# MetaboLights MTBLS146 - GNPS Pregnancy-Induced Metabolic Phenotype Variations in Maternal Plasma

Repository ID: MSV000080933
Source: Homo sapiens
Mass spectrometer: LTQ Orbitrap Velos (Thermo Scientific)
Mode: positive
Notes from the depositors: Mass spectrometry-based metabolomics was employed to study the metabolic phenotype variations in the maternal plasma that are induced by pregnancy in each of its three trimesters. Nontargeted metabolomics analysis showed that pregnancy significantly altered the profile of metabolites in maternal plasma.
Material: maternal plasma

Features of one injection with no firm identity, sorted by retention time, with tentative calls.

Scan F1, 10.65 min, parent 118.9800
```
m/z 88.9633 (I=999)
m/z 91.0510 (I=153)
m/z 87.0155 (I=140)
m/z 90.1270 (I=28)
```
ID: Likely inorganic or metal-containing ion. A better scan would help confirm this. (p = 0.78)

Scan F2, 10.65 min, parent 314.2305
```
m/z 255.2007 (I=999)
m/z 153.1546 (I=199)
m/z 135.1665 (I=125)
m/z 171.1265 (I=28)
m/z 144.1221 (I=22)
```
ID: Best ion formula, uncertain: C17H32NO4+. A better scan would help confirm this. Some main peaks are unassigned, so the spectrum may be mixed.

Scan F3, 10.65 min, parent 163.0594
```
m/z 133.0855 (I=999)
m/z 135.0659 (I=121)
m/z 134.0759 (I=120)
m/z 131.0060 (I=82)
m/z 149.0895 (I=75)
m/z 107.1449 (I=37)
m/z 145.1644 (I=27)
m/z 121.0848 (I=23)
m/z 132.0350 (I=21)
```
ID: Best ion formula, uncertain: C6H11O5+. A better scan would help confirm this. Some main peaks are unassigned, so the spectrum may be mixed.
